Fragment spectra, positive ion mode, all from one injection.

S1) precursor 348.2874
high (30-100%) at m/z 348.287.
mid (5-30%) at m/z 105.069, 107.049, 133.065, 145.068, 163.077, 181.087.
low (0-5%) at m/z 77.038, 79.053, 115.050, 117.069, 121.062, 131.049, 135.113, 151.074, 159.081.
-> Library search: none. No confident formula. By mass alone: 115.050 C4H7N2O2+, 77.038 C6H5+. Retention time: 7.6 min.

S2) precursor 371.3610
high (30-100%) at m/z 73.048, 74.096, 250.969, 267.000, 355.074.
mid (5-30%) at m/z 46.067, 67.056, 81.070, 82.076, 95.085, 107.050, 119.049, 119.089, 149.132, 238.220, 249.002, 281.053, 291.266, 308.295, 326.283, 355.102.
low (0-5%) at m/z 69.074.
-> Likely siloxane background ion. Retention time: 7.6 min.

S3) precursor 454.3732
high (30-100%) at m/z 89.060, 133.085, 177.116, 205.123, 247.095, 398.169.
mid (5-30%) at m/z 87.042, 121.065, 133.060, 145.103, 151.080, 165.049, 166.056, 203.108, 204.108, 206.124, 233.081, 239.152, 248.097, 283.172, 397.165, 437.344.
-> The ion is C23H52NO7+. This scan alone may not settle the call. Retention time: 7.6 min.

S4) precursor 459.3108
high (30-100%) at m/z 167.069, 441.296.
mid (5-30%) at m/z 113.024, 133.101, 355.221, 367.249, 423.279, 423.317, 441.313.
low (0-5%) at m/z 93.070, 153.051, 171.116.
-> The ion is C28H43O5+. This scan alone may not settle the call. Retention time: 7.6 min.

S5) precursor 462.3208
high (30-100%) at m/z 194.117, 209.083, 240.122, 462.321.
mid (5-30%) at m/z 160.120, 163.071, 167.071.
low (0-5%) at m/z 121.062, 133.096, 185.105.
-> Likely CCCCCC1CCC(C)CCCCC(=O)N(C)C(Cc2ccc(OCCO)cc2)C(=O)O1 (C27H43NO5, [M+H]+). Retention time: 7.6 min.
Candidates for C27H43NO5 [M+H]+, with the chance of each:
  0.71 CCCCCC1CCC(C)CCCCC(=O)N(C)C(Cc2ccc(OCCO)cc2)C(=O)O1
  0.29 none of these
Annotated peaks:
  167.071 C9H11O3+
  194.117 C11H16NO2+
  209.083 C14H11NO+•
  240.122 C12H18NO4+
  462.321 precursor

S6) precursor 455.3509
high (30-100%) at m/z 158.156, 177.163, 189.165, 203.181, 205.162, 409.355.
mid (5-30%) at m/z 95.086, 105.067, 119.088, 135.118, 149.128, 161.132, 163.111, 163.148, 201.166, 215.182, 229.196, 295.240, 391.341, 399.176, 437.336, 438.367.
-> The ion is C30H47O3+. Retention time: 7.6 min.

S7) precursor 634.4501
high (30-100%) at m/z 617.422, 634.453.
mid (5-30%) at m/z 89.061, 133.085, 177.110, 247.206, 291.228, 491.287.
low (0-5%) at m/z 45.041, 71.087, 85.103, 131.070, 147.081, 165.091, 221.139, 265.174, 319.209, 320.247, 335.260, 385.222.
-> Ion formula probably C33H64NO10+. This scan alone may not settle the call. Retention time: 7.6 min.

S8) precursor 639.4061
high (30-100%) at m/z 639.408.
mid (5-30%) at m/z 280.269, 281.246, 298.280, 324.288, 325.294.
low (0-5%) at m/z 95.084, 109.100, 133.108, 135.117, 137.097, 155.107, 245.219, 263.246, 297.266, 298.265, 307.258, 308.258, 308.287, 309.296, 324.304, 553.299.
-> The ion is C33H60NaO10+. Another ion of the same compound would help confirm this. Retention time: 7.6 min.

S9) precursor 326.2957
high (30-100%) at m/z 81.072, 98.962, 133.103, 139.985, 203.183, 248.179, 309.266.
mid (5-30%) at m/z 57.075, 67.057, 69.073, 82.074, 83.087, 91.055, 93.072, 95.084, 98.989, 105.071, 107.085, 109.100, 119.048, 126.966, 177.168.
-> Ion formula probably C20H38NO2+. The selected precursor is its M+2 isotope peak. Retention time: 7.6 min.

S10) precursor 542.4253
high (30-100%) at m/z 89.060, 525.390, 542.418.
mid (5-30%) at m/z 71.086, 85.100, 87.049, 133.085, 177.110, 199.205, 243.228, 283.167, 287.257, 327.204, 327.219, 371.227, 525.427.
low (0-5%) at m/z 57.069, 95.089, 99.116, 117.097, 133.097, 221.138.
-> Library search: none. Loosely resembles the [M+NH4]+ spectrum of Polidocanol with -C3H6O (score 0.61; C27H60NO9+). No confident formula. By mass alone: 89.060 C4H9O2+, 85.100 C6H13+, 71.086 C5H11+. Retention time: 7.6 min.

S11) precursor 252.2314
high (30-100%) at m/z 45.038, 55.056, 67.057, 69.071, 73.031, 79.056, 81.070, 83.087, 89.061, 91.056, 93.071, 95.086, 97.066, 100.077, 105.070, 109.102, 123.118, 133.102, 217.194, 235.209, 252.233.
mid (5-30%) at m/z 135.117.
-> Tentatively the lipid FA 16:2 amide (C16H29NO, [M+H]+). Retention time: 7.6 min.

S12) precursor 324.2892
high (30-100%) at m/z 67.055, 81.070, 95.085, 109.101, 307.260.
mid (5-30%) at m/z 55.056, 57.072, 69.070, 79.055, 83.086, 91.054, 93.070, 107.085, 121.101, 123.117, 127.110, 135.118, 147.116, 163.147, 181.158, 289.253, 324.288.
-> The ion is C20H38NO2+. Retention time: 7.6 min.
Annotated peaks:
  67.055 C5H7+
  69.070 C5H9+
  79.055 C6H7+
  81.070 C6H9+
  83.086 C6H11+
  91.054 C7H7+
  93.070 C7H9+
  95.085 C7H11+
  107.085 C8H11+
  109.101 C8H13+
  121.101 C9H13+
  123.117 C9H15+
  181.158 C12H21O+
  289.253 C20H33O+ (H2O + NH3 lost)
  324.288 precursor

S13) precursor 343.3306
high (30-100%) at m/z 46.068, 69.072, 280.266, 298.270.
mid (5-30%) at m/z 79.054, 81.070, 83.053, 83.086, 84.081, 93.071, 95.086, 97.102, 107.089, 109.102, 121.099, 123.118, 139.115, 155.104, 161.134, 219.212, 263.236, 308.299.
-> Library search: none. No confident formula. By mass alone: 123.118 C9H15+, 109.102 C8H13+, 97.102 C7H13+, 95.086 C7H11+, 93.071 C7H9+, 84.081 C5H10N+, 83.086 C6H11+, 81.070 C6H9+, 79.054 C6H7+. Retention time: 7.6 min.

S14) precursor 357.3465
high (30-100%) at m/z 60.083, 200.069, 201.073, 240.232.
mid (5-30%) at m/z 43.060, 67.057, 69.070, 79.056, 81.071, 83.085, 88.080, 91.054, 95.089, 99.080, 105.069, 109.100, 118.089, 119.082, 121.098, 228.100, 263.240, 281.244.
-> Ion formula probably C21H45N2O2+. This scan alone may not settle the call. Some main peaks are unassigned, so the spectrum may be mixed. Retention time: 7.6 min.

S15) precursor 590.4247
high (30-100%) at m/z 133.085, 291.234, 573.396, 590.419.
mid (5-30%) at m/z 71.087, 85.104, 89.060, 121.066, 149.097, 165.093, 177.112, 235.133, 247.207, 279.159, 335.264, 447.248, 447.272, 573.264, 573.297.
low (0-5%) at m/z 127.146, 147.081, 529.378.
-> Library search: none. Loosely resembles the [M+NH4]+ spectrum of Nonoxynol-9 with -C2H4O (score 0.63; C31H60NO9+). No confident formula. Losses from the precursor: NH3 to 573.396. By mass alone: 89.060 C4H9O2+. Retention time: 7.6 min.

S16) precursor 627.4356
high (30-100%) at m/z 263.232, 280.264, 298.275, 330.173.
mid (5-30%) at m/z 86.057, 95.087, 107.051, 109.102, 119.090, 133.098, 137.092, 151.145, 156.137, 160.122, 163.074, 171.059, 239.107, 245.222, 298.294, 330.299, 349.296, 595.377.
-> Ion formula probably C37H59N2O6+. Retention time: 7.6 min.
Annotated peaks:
  109.102 C8H13+
  133.098 C5H13N2O2+
  137.092 C4H13N2O3+
  239.107 C16H15O2+
  245.222 C13H29N2O2+
  263.232 C13H31N2O3+
  280.264 C18H34NO+
  298.275 C18H36NO2+
  330.299 C19H40NO3+
  349.296 C19H41O5+

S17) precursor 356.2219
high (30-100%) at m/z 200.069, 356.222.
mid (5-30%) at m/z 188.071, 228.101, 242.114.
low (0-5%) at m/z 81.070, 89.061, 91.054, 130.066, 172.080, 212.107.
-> The ion is C22H30NO3+. Retention time: 7.6 min.

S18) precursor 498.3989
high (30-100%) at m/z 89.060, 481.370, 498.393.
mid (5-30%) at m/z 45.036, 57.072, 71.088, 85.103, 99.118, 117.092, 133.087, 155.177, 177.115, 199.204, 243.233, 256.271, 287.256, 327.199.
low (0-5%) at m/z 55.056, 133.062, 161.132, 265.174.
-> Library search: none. No confident formula. By mass alone: 117.092 C6H13O2+, 99.118 C7H15+, 89.060 C4H9O2+. Retention time: 7.6 min.

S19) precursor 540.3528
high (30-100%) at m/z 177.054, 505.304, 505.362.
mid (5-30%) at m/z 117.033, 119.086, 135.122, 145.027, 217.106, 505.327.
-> Likely formula C29H46O8 ([M+NH4]+, ion C29H50NO8+). Retention time: 7.6 min.

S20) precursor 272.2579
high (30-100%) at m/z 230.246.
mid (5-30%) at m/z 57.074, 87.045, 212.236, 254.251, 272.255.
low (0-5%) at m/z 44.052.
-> The ion is C16H34NO2+. This scan alone may not settle the call. Retention time: 7.6 min.

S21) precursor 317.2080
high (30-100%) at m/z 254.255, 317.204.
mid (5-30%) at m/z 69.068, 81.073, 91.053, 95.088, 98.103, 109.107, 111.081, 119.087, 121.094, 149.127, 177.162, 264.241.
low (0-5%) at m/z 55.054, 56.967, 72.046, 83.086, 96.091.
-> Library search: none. No confident formula. By mass alone: 111.081 C7H11O+, 83.086 C6H11+, 55.054 C4H7+. Retention time: 7.6 min.

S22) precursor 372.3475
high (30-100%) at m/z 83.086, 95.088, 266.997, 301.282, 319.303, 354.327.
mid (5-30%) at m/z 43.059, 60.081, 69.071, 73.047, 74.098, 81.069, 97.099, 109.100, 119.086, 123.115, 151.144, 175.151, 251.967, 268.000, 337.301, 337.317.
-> The ion is C22H46NO3+. Some main peaks are unassigned, so the spectrum may be mixed. Retention time: 7.6 min.

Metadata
Instrument: TripleTOF 5600
Study design: Untargeted metabolomics of soil samples was used to study how soil metabolites change under different nitrogen deposition conditions.
Sample: method: positive mode, TripleTOF 5600; run type: pooled QC
Title: Nitrogen deposition soil samples
Keywords: untargeted soil metabolomics
